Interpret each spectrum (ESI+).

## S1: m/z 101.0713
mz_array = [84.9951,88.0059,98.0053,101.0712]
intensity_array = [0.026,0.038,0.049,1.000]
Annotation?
Ion formula probably C4H9N2O+. Observed at 732 s.

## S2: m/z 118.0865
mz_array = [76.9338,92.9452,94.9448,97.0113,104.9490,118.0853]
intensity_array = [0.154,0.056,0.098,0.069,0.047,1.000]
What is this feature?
Composition C5H12NO2+; not identified further. Observed at 733 s.

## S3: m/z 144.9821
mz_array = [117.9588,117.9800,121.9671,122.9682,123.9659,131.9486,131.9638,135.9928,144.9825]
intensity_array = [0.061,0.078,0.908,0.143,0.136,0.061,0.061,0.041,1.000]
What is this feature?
Reads as inorganic or metal-containing ion. Estimated probability 0.80. Observed at 735 s.

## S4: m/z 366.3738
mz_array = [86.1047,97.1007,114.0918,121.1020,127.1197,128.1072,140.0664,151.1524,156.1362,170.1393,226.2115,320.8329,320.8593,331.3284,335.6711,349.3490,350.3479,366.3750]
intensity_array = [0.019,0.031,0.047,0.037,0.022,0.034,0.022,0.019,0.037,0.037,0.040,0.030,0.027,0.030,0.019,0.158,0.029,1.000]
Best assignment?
Tentatively the lipid FA 24:1 amide (C24H47NO, [M+H]+). Observed at 735 s.

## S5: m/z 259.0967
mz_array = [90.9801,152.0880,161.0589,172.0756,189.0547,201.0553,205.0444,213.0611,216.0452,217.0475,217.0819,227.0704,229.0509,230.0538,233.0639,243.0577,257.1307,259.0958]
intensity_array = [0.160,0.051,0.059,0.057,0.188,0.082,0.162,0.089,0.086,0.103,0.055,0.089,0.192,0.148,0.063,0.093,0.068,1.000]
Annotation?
Composition C15H15O4+; not identified further. Observed at 736 s.

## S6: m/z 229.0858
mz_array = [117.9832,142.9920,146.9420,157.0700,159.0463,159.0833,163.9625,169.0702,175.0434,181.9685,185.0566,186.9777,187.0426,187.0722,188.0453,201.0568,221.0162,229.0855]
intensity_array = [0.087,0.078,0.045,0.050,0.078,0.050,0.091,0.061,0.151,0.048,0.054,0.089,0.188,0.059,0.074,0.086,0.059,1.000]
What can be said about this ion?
Composition C14H13O3+; not identified further. A better scan would help confirm this. Observed at 737 s.

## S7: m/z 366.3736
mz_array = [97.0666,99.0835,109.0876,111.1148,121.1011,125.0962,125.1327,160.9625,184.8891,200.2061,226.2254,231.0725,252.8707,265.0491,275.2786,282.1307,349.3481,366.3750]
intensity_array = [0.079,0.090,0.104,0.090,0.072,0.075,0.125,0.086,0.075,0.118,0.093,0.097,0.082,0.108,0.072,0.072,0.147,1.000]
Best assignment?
Ion formula probably C24H48NO+. Observed at 737 s.

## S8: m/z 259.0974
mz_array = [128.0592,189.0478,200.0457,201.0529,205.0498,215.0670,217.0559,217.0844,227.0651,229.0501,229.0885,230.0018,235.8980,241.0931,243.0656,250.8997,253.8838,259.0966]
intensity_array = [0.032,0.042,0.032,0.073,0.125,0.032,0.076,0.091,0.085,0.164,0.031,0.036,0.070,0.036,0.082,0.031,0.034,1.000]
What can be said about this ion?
Ion formula probably C15H15O4+. Observed at 738 s.

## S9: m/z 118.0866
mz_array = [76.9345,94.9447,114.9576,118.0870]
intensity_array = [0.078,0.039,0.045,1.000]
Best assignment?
Composition C5H12NO2+; not identified further. Observed at 739 s.

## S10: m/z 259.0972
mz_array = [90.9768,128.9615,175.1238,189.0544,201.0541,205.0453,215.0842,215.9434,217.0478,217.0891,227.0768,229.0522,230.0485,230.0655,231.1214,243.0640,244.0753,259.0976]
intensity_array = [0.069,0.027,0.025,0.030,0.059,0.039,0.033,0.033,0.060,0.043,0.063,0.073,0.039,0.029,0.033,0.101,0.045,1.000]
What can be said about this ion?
Ion formula probably C15H15O4+. Observed at 740 s.

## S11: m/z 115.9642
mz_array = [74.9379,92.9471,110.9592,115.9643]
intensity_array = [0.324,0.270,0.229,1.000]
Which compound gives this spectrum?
Reads as inorganic or metal-containing ion. Estimated probability 0.80. Observed at 745 s.

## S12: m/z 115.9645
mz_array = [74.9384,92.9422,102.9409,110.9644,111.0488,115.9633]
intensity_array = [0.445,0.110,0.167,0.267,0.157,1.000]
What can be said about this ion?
Reads as inorganic or metal-containing ion. Estimated probability 0.65. Observed at 746 s.

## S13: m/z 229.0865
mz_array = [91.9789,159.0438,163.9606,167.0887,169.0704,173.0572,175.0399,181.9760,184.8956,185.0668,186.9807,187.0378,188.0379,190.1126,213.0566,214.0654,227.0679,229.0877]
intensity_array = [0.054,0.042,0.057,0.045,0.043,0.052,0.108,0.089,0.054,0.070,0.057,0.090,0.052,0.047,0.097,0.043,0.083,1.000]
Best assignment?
Likely formula C14H12O3 ([M+H]+, ion C14H13O3+). Observed at 746 s.

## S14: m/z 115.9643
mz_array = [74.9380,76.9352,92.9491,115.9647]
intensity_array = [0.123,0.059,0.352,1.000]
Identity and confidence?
Reads as inorganic or metal-containing ion. A better scan would help confirm this. Estimated probability 0.78. Observed at 748 s.

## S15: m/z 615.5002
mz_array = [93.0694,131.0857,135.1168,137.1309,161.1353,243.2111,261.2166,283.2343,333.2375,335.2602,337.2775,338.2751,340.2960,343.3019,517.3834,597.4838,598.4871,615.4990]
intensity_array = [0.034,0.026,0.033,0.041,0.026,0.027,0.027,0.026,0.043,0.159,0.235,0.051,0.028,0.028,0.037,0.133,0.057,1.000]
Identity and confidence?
Ion formula probably C39H67O5+. A better scan would help confirm this. Observed at 751 s.

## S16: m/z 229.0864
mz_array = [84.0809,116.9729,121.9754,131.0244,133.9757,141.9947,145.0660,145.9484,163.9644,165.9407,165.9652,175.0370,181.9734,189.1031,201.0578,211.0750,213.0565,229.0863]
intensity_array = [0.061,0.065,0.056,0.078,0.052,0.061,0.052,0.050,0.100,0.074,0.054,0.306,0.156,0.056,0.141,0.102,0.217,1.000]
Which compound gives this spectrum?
Precursor loses H2O to 211.0750. By mass alone: 84.0809 C5H10N+. Observed at 751 s.

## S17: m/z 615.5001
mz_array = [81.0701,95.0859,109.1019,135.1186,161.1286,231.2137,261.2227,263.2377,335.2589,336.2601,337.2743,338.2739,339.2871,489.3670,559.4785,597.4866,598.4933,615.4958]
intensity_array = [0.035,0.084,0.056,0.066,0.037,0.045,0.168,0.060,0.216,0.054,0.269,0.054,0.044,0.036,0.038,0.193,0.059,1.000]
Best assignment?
By mass alone: 109.1019 C8H13+, 95.0859 C7H11+, 81.0701 C6H9+. Observed at 753 s.

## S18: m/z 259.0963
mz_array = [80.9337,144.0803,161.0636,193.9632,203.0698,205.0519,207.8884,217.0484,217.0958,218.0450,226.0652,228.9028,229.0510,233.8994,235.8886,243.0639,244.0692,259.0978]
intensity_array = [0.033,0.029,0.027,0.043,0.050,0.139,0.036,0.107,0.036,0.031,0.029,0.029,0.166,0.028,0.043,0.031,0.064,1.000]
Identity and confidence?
Composition C15H15O4+; not identified further. Observed at 753 s.

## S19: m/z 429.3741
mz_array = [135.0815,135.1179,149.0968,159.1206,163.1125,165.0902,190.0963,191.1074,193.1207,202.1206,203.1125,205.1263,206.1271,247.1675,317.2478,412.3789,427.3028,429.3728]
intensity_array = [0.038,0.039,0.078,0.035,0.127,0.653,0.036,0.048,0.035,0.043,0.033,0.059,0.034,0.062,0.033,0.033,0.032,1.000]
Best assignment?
Composition C29H49O2+; not identified further. Observed at 753 s.

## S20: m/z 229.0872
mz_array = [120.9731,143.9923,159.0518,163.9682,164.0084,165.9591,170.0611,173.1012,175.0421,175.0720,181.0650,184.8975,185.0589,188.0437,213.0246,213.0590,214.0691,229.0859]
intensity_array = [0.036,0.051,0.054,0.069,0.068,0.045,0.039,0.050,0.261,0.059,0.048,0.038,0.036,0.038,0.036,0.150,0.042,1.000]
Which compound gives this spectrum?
Composition C14H13O3+; not identified further. A better scan would help confirm this. Observed at 754 s.

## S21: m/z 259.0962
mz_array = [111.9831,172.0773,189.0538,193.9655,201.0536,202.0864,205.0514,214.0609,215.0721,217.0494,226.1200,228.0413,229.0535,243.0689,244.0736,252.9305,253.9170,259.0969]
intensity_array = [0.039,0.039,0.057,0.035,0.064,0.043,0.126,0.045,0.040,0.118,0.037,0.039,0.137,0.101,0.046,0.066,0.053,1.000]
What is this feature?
Composition C15H15O4+; not identified further. A better scan would help confirm this. Observed at 754 s.

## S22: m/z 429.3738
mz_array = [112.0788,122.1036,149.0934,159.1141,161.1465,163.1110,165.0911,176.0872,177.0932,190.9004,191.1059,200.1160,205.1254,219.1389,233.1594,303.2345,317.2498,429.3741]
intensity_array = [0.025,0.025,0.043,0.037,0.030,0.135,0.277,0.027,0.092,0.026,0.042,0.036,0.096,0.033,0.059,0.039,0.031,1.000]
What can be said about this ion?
Composition C29H49O2+; not identified further. Observed at 755 s.

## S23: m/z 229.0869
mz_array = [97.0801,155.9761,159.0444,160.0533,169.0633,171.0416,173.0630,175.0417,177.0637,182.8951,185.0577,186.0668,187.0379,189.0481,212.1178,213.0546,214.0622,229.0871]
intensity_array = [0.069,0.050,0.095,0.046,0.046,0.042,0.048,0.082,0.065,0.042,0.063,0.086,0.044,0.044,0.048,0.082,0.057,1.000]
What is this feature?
Ion formula probably C14H13O3+. Observed at 756 s.

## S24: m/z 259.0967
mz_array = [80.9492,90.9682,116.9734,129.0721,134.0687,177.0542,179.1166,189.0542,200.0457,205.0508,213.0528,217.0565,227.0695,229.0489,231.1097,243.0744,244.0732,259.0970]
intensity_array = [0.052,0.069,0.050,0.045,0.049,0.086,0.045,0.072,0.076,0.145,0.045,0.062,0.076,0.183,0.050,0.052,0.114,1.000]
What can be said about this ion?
Ion formula probably C15H15O4+. Observed at 761 s.

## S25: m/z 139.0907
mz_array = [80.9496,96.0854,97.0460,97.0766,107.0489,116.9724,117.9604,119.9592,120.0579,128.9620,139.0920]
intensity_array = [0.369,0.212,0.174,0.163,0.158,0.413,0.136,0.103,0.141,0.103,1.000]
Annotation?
Precursor loses HNCO to 96.0854. Observed at 762 s.

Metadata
Species: Citrus sinensis
Instrument: maXis 4G
Study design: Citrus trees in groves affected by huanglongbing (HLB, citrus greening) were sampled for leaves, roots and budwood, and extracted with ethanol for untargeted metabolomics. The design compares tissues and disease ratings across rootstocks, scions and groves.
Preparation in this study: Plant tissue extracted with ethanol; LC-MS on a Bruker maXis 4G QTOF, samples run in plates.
Genotype: rootstock: Cleopatra Mandarin
Hlb disease rating: 4
Material: Budwood
Strain: Temple
Dataset: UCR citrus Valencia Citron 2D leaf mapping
